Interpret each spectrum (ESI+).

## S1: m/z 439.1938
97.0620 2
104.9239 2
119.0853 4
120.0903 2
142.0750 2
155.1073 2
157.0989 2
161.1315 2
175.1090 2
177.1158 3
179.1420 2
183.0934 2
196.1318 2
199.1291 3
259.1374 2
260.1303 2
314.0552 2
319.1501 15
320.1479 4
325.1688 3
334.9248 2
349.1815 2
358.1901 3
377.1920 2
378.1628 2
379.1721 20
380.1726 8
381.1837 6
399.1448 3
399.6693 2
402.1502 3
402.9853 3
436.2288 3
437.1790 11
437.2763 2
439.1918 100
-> Tentative composition C20H32NaO9+. Elutes at 4.4 min.
Peaks:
  439.1918: C20H32NaO9+ precursor
  379.1721: C18H28NaO7+ (C2H4O2 lost)
  378.1628: C18H27NaO7+•
  377.1920: C19H30NaO6+ (CH2O3 lost)
  319.1501: C16H24NaO5+
  199.1291: C9H20NaO3+
  179.1420: C12H19O+
  175.1090: C10H16NaO+
  161.1315: C12H17+
  155.1073: C9H15O2+
  119.0853: C9H11+
  97.0620: C4H10NaO+

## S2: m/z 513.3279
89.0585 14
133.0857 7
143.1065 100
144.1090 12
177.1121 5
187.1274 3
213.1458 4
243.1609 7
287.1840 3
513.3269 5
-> Tentative composition C24H49O11+. This scan alone may not settle the call. Elutes at 4.4 min.
Peaks:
  513.3269: C24H49O11+ precursor
  143.1065: C8H15O2+

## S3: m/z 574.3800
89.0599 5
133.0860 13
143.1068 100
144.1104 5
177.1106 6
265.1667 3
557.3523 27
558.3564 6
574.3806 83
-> Likely CCCCCC(=O)OCCOCCOCCOCCOCCOCCOCCOCCOCCOCCO (C26H52O12, [M+NH4]+). Elutes at 4.4 min.
Structure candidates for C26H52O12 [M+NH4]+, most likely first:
  70% CCCCCC(=O)OCCOCCOCCOCCOCCOCCOCCOCCOCCOCCO
  4% CCC(C)(C)C(=O)OCCOCCOCCOCCOCCOCCOCCOCCOCCOCCO
  26% other
Peaks:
  574.3806: C26H56NO12+ precursor
  557.3523: C26H53O12+ (NH3 lost)
  143.1068: C8H15O2+ (*CCOC(=O)CCCCC)
  89.0599: C4H9O2+ (*CCOCCO)

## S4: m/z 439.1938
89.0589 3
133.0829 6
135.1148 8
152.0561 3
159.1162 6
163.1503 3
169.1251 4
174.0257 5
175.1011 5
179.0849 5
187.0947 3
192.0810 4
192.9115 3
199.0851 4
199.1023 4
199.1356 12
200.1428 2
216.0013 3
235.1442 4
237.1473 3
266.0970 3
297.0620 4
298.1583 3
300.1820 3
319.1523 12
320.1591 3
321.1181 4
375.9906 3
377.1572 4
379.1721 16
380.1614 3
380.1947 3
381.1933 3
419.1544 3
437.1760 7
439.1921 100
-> Tentative composition C20H32NaO9+. This scan alone may not settle the call. Elutes at 4.5 min.

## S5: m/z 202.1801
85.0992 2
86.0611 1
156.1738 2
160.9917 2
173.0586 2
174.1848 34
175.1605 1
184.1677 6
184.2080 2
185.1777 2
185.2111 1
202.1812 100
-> C11H24NO2+; most likely C11H23NO2 as [M+H]+. No structure assigned. This scan alone may not settle the call. Elutes at 4.5 min.
Peaks:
  202.1812: C11H24NO2+ precursor
  174.1848: C10H24NO+ (CO lost)
  156.1738: C10H22N+ (CH2O2 lost)

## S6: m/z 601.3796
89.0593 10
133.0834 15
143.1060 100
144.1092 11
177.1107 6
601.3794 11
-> Tentative composition C28H57O13+. This scan alone may not settle the call. Elutes at 4.5 min.
Peaks:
  601.3794: C28H57O13+ precursor
  143.1060: C8H15O2+
  89.0593: C4H9O2+

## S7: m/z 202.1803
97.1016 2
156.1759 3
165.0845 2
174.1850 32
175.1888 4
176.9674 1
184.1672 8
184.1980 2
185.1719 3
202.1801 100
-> C11H24NO2+; most likely C11H23NO2 as [M+H]+. No structure assigned. This scan alone may not settle the call. Elutes at 4.5 min.
Peaks:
  202.1801: C11H24NO2+ precursor
  174.1850: C10H24NO+ (CO lost)
  97.1016: C7H13+

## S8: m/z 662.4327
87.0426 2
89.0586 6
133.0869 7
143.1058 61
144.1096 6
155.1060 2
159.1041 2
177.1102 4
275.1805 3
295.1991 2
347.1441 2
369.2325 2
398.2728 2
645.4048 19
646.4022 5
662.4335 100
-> Tentatively CCCCCC(=O)OCCOCCOCCOCCOCCOCCOCCOCCOCCOCCOCCOCCO (C30H60O14, [M+NH4]+). Class: Fatty Acyls. Elutes at 4.5 min.
Structure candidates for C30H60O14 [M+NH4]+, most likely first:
  68% CCCCCC(=O)OCCOCCOCCOCCOCCOCCOCCOCCOCCOCCOCCOCCO
  32% other
Peaks:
  662.4335: C30H64NO14+ precursor
  646.4022: C29H60NO14+ (CH4 lost)
  645.4048: C30H61O14+ (NH3 lost)
  275.1805: C21H23+
  143.1058: C8H15O2+
  89.0586: C4H9O2+

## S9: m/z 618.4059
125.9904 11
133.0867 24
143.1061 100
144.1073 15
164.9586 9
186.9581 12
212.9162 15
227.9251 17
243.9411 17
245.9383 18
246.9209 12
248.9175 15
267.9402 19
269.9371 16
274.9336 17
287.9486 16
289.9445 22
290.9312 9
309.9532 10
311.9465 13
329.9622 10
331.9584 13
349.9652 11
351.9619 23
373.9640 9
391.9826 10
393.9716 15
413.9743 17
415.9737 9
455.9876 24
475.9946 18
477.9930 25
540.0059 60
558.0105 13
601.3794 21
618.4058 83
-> C28H60NO13+; most likely C28H56O13 as [M+NH4]+. No structure assigned. Some main peaks are unassigned, so the spectrum may be mixed. Elutes at 4.5 min.

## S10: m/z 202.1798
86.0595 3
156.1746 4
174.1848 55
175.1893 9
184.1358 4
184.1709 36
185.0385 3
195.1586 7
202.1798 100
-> C11H24NO2+; most likely C11H23NO2 as [M+H]+. No structure assigned. This scan alone may not settle the call. Elutes at 4.5 min.
Peaks:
  202.1798: C11H24NO2+ precursor
  174.1848: C10H24NO+ (CO lost)
  156.1746: C10H22N+ (CH2O2 lost)
  86.0595: C4H8NO+

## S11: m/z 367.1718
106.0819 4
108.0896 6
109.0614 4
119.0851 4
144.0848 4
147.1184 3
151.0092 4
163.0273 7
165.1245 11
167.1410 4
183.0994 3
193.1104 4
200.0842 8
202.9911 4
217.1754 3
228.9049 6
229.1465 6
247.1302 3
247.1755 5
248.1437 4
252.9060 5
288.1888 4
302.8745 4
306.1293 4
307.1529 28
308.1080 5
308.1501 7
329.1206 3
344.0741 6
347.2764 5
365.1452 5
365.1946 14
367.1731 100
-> Tentative composition C17H28NaO7+. This scan alone may not settle the call. Elutes at 4.5 min.

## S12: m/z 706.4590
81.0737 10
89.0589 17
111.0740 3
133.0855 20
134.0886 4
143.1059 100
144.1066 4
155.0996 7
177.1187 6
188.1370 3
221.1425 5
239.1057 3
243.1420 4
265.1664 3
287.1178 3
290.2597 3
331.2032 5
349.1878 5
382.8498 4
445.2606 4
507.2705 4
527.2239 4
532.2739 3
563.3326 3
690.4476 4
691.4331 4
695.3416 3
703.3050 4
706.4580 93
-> Tentative composition C32H68NO15+. Elutes at 4.5 min.
Peaks:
  706.4580: C32H68NO15+ precursor
  331.2032: C24H27O+
  143.1059: C8H15O2+
  89.0589: C4H9O2+

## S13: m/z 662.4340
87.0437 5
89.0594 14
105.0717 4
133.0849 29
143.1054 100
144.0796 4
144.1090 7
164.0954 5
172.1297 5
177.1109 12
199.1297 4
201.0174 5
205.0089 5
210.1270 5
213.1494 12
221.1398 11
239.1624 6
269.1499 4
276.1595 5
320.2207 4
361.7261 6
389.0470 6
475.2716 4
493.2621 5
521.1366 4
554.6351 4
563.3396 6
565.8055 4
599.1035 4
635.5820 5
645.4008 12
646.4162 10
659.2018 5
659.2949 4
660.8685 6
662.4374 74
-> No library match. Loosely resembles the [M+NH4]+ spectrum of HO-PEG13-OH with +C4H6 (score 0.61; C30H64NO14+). Formula candidates: C30H64NO14+ (score 0.08, explains 71%). Small ions: 89.0594 C4H9O2+. Elutes at 4.5 min.

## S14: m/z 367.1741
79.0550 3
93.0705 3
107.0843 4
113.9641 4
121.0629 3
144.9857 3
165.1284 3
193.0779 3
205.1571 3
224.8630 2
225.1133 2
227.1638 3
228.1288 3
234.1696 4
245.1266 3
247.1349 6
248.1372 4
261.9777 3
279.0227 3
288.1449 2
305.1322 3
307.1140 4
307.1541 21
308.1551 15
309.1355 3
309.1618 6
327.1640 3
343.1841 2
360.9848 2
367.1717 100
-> Tentative composition C17H28NaO7+. This scan alone may not settle the call. Elutes at 4.5 min.

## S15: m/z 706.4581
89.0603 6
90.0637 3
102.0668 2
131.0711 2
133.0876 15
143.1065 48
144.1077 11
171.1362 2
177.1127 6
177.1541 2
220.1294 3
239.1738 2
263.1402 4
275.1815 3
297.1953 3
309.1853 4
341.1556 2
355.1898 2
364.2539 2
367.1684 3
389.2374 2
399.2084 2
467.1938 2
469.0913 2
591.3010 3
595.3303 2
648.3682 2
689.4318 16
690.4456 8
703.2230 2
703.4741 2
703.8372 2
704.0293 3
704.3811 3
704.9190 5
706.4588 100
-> Tentative composition C32H68NO15+. Elutes at 4.6 min.
Peaks:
  706.4588: C32H68NO15+ precursor
  689.4318: C32H65O15+ (NH3 lost)
  467.1938: C16H35O15+
  355.1898: C22H27O4+
  309.1853: C21H25O2+
  143.1065: C8H15O2+
  89.0603: C4H9O2+

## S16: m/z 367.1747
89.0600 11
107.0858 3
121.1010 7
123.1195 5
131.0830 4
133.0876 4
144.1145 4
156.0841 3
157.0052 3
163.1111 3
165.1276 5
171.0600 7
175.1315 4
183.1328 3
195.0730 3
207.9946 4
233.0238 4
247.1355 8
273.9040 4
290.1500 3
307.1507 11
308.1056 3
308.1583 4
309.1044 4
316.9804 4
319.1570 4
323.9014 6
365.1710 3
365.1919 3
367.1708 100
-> Tentative composition C17H28NaO7+. This scan alone may not settle the call. Elutes at 4.6 min.

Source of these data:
Source: Homo sapiens
Mass spectrometer: maXis
Study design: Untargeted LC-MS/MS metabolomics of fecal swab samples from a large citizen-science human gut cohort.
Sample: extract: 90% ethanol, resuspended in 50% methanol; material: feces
Dataset: AmericanGut3K dataset
Repository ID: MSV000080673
